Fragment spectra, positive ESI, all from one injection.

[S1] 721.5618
104.0700:5[C4H10NO2+] 123.0581:5 158.1033:5 184.0729:100[C5H15NO4P+] 185.0766:20 186.8750:4 208.2324:4 242.7534:4 434.8291:4 462.1249:4 550.4590:5[C30H65NO5P+]
-> A weak lead: SM 37:4;O2, C42H79N2O6P, [M+H-H2O]+. Estimated probability 0.61. RT = 5233 s

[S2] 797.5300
120.9659:16 184.0729:20[C9H12O4+•] 195.0025:13[C3H9NaO6P+] 212.9098:2 277.0887:2 339.2887:52[C21H39O3+] 354.3748:2 361.2710:6[C21H38NaO3+] 362.4492:2 441.2358:21[C21H39NaO6P+] 448.3692:3 459.2466:100[C21H41NaO7P+] 487.1983:2 524.4827:3 548.0973:2 648.5132:2 779.5056:3 797.5208:8[C42H79NaO10P+ (precursor)]
-> Ion formula probably C42H79NaO10P+. RT = 5198 s

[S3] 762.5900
184.0730:100[C5H15NO4P+] 185.0768:22 186.0774:10 246.2369:1 258.1819:1 315.3667:1 685.6772:1
-> Ion formula probably C44H81N3O5P+. This ion alone may not settle the call. Estimated probability 0.52. RT = 5175 s

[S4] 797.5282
120.9658:16 184.0731:19[C9H12O4+•] 190.0656:3 195.0026:7[C3H9NaO6P+] 233.7930:3 248.1492:3 298.1575:2 339.2888:59[C21H39O3+] 361.2712:8[C21H38NaO3+] 441.2373:23[C21H39NaO6P+] 459.2469:100[C21H41NaO7P+] 461.2029:3 463.7604:3 472.2419:3 548.7799:2 596.0773:3 789.9800:4 797.5215:7[C42H79NaO10P+ (precursor)]
-> Ion formula probably C42H79NaO10P+. RT = 5046 s

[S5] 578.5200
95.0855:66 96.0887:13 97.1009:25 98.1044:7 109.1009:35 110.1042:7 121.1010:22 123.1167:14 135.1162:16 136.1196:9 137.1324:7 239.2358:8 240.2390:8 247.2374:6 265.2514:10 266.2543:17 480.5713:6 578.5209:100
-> By mass alone: 137.1324 C10H17+, 135.1162 C10H15+, 123.1167 C9H15+, 121.1010 C9H13+, 109.1009 C8H13+, 97.1009 C7H13+, 95.0855 C7H11+. RT = 5163 s

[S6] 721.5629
93.0908:5 136.1319:6 157.0112:7 184.0731:100[C5H15NO4P+] 185.0760:15 271.1376:6 305.1323:6 317.6782:6 334.8752:8 400.6648:7 401.7863:6 417.1957:6 494.8122:6 525.9361:7 578.5334:6 673.1841:8
-> A weak lead: SM 37:4;O2, C42H79N2O6P, [M+H-H2O]+. Estimated probability 0.67. RT = 5040 s

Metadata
Source: Homo sapiens
Instrument: LTQ Orbitrap Velos
Preparation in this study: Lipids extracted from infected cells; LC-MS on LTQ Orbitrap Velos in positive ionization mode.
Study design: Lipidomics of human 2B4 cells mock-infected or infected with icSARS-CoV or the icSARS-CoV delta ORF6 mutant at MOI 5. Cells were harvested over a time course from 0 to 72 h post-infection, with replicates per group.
Material: cells
Time: 72 h post-infection
Treatment: icSARS-CoV infection
Dose: MOI 5
Method: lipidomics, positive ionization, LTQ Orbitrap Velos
Strain: 2B4
Study: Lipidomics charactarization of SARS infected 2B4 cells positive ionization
Keywords: proteomics
